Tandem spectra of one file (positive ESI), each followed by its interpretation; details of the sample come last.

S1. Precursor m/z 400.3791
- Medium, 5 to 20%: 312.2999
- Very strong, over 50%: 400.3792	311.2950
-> Tentatively 2-hydroxyethyl-dimethyl-(2-octadecanoyloxyethyl)azanium, CCCCCCCCCCCCCCCCCC(=O)OCC[N+](C)(C)CCO or a related isomer (C24H50NO3, [M]+). Estimated probability 0.59. RT 397 s.
Chance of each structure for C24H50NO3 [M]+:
  59% 2-hydroxyethyl-dimethyl-(2-octadecanoyloxyethyl)azanium, CCCCCCCCCCCCCCCCCC(=O)OCC[N+](C)(C)CCO
  41% other

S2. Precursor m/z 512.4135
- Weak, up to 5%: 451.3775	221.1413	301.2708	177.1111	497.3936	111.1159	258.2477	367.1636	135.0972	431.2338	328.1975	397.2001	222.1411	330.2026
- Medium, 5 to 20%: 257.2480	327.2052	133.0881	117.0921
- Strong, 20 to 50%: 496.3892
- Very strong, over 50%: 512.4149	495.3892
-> Main product ions: 495.3892 C26H55O8+, 257.2480 C16H33O2+, 177.1111 C8H17O4+, 117.0921 C6H13O2+. Tentatively Dodecylheptaglycol, CCCCCCCCCCCCOCCOCCOCCOCCOCCOCCOCCO or a related isomer (C26H54O8, [M+NH4]+). Likely class: Organooxygen compounds. Estimated probability 0.58. RT 395 s.
Chance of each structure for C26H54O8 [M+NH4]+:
  58% Dodecylheptaglycol, CCCCCCCCCCCCOCCOCCOCCOCCOCCOCCOCCO
  42% other

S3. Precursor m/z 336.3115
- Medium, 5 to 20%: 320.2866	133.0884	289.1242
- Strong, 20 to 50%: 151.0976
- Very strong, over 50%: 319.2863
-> Peaks explained: 319.2863 C19H35N4+, 151.0976 C7H11N4+. Ion formula probably C19H38N5+. Estimated probability 0.68. RT 398 s.
Chance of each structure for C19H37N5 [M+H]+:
  18% CCCCCCCCCCCCNc1cc(C)nc(NCCN)n1
  82% other

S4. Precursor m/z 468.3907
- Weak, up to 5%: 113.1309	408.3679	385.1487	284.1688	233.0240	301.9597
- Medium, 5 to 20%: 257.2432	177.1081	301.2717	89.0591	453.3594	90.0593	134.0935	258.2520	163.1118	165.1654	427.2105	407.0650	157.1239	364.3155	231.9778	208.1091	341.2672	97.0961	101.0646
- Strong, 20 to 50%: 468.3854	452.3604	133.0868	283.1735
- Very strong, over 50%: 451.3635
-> Ion formula probably C24H54NO7+. This scan alone may not settle the call. Estimated probability 0.74. RT 396 s.

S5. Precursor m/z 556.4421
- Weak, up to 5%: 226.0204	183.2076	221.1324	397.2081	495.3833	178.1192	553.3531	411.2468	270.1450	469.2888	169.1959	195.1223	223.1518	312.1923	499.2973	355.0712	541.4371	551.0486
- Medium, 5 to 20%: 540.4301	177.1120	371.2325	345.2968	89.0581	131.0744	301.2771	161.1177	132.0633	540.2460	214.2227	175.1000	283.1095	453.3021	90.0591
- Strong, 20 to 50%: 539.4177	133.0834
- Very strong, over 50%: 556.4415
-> Main product ions: 539.4177 C28H59O9+, 177.1120 C8H17O4+, 161.1177 C8H17O3+. Ion formula probably C28H62NO9+. RT 394 s.

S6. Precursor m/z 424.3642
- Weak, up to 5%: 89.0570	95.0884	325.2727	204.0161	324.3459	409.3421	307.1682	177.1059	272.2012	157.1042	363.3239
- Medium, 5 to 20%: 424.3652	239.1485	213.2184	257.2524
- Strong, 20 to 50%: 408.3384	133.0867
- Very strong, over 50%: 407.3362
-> [M+NH4]+ of C22H46O6; probably Laureth-5, CCCCCCCCCCCCOCCOCCOCCOCCOCCO or a near isomer. This scan alone may not settle the call. Estimated probability 0.77. RT 397 s.
Chance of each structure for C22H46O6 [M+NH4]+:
  77% Laureth-5, CCCCCCCCCCCCOCCOCCOCCOCCOCCO
  23% other

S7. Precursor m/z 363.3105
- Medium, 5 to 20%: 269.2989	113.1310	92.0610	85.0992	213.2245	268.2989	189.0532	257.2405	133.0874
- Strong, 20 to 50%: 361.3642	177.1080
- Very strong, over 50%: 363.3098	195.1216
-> [M+H]+ of C20H42O5; probably 3,6,9,12-Tetraoxatetracosan-1-ol, CCCCCCCCCCCCOCCOCCOCCOCCO or a near isomer. RT 398 s.

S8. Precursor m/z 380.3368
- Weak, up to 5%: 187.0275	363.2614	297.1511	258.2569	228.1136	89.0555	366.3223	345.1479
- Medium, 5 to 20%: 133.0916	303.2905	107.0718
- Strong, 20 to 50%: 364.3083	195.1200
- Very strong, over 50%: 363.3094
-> Fragments: 363.3094 C20H43O5+, 303.2905 C18H39O3+. [M+NH4]+ of C20H42O5; probably 3,6,9,12-Tetraoxatetracosan-1-ol, CCCCCCCCCCCCOCCOCCOCCOCCO or a near isomer. Estimated probability 0.77. RT 398 s.
Chance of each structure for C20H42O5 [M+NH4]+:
  77% 3,6,9,12-Tetraoxatetracosan-1-ol, CCCCCCCCCCCCOCCOCCOCCOCCO
  23% other

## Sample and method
Sample origin: Homo sapiens
Mass spectrometer: maXis
Preparation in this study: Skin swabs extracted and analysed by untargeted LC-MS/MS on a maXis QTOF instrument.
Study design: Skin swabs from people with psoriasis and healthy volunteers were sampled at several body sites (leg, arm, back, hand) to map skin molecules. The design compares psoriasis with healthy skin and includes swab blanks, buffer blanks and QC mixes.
Clinical group: psoriasis
Material: skin swab
Study: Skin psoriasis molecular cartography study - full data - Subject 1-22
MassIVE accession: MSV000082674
